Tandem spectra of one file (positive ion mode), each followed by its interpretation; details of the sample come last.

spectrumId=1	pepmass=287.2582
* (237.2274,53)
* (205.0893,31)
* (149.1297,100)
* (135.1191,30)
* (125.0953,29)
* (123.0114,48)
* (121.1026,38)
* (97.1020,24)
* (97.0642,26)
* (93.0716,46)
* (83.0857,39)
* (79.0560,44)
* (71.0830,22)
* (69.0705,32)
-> Ion formula C17H35O3+; adduct and structure open. RT = 7.8 min.
Fragment ions: 69.0705: C5H9+; 79.0560: C6H7+; 83.0857: C6H11+; 93.0716: C7H9+ (loss of C10H26O3); 97.0642: C6H9O+ (loss of C11H26O2); 97.1020: C7H13+ (loss of C10H22O3); 121.1026: C9H13+ (loss of C8H22O3); 125.0953: C8H13O+ (loss of C9H22O2)

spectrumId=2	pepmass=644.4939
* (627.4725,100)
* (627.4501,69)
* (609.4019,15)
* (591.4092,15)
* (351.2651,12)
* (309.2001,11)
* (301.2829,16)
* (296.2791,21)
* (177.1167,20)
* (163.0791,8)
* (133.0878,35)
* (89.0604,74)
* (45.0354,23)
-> Ion formula probably C32H70NO11+. RT = 7.9 min.
Fragment ions: 89.0604: C4H9O2+; 133.0878: C6H13O3+; 627.4725: C32H67O11+ (loss of NH3)

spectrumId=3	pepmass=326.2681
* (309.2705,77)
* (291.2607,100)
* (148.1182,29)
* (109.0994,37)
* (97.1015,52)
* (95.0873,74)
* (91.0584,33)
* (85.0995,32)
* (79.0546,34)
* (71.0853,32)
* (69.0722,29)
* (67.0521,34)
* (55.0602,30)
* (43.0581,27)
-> Ion formula probably C19H36NO3+. Much of the strong signal is not assigned to this ion. RT = 7.8 min

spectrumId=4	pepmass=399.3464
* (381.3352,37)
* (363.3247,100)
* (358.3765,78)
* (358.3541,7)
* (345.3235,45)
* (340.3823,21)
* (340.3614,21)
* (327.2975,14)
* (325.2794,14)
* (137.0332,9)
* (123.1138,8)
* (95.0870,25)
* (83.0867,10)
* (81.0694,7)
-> Ion formula probably C24H47O4+. RT = 7.9 min

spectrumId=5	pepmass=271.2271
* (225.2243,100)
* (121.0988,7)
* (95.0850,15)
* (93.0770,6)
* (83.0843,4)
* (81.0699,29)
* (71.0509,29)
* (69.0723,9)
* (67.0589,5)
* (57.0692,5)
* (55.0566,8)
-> Ion formula probably C16H31O3+. This ion alone may not settle the call. RT = 7.9 min

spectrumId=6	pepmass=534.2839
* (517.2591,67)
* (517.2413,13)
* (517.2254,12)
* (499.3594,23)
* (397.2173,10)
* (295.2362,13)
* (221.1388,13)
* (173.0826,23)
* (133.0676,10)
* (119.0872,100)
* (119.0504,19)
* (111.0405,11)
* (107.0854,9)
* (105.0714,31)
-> Precursor loses NH3 to 517.2591. Candidate ion formulas, none certain: C27H40N3O8+, score 0.15. RT = 7.9 min

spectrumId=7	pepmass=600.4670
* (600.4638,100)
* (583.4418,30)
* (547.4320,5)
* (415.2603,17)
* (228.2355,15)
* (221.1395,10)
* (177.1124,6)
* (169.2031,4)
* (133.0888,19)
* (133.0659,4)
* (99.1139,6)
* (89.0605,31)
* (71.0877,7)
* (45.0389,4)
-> Ion formula C30H66NO10+; adduct and structure open. A better scan would help confirm this. RT = 8.0 min.
Fragment ions: 89.0605: C4H9O2+; 133.0659: C9H9O+; 177.1124: C8H17O4+; 221.1395: C10H21O5+; 583.4418: C30H63O10+ (loss of NH3); 600.4638: C30H66NO10+ (precursor)

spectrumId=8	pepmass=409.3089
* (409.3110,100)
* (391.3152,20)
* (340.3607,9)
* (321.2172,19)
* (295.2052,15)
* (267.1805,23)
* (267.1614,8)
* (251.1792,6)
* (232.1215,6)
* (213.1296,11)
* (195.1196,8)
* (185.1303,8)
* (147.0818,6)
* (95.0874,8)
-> Ion formula probably C28H41O2+. A better scan would help confirm this. RT = 7.9 min

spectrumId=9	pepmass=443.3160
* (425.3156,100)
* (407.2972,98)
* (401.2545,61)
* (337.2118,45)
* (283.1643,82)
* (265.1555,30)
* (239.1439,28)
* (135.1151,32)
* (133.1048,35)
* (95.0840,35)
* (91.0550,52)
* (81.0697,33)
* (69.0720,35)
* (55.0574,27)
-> Ion formula probably C28H43O4+. This ion alone may not settle the call. Much of the strong signal is not assigned to this ion. RT = 7.9 min

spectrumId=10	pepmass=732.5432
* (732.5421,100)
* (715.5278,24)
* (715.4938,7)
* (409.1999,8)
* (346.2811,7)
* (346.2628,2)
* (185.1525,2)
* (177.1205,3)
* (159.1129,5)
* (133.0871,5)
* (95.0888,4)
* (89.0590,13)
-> [M+NH4]+ of C36H74O13; a weak lead is CCCCCCCCCCCCOCCOCCOCCOCCOCCOCCOCCOCCOCCOCCOCCOCCO or something close to it. A better scan would help confirm this. RT = 7.9 min.
Ranked candidates for C36H74O13 [M+NH4]+: CCCCCCCCCCCCOCCOCCOCCOCCOCCOCCOCCOCCOCCOCCOCCOCCO: 64%; none of these: 36%
Fragment ions: 89.0590: C4H9O2+; 133.0871: C6H13O3+; 185.1525: C11H21O2+; 346.2628: C18H36NO5+; 715.5278: C36H75O13+ (loss of NH3); 732.5421: C36H78NO13+ (precursor)

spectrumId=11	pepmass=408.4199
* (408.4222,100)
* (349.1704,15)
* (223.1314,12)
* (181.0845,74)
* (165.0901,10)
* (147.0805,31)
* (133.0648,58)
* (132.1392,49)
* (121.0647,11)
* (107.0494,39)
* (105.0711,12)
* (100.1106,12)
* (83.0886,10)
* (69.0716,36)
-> Fragments with one fitting formula: 132.1392 C7H18NO+, 105.0711 C8H9+, 69.0716 C5H9+. RT = 7.8 min

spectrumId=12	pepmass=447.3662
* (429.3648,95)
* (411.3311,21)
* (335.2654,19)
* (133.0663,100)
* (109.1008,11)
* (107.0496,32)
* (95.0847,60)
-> Ion formula probably C25H51O6+. This ion alone may not settle the call. RT = 7.9 min.
Fragment ions: 95.0847: C7H11+; 107.0496: C7H7O+; 109.1008: C8H13+; 133.0663: C9H9O+

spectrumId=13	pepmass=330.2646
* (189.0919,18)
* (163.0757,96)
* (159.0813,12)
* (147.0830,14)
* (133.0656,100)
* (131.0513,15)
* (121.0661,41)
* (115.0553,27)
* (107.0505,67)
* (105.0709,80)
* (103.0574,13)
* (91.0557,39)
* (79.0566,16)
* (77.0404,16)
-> Ion formula probably C18H36NO4+. RT = 7.8 min.
Fragment ions: 77.0404: C6H5+; 91.0557: C7H7+; 105.0709: C8H9+; 107.0505: C7H7O+; 115.0553: C9H7+; 121.0661: C8H9O+; 133.0656: C9H9O+ (loss of C9H27NO3); 159.0813: C11H11O+ (loss of C7H25NO3); 163.0757: C10H11O2+ (loss of C8H25NO2)

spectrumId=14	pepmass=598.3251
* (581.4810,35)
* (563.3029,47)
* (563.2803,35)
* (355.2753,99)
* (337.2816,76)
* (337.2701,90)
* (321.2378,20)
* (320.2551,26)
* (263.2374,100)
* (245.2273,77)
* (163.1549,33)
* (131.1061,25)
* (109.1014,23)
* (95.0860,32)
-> Ion formula probably C27H52NO11S+. RT = 7.9 min.
Fragment ions: 95.0860: C7H11+; 109.1014: C8H13+; 131.1061: C7H15O2+; 245.2273: C18H29+; 263.2374: C18H31O+

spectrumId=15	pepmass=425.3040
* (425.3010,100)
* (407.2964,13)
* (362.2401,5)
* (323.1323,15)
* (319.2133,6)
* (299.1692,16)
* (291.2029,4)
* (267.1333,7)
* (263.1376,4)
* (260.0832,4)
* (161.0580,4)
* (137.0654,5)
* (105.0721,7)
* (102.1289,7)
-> Precursor loses H2O to 407.2964. Fragments with one fitting formula: 102.1289 C6H16N+. RT = 7.8 min

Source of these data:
Source given for the study: unidentified soil organisms
MS platform: TripleTOF 5600
This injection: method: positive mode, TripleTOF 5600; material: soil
Study: Nitrogen deposition soil samples
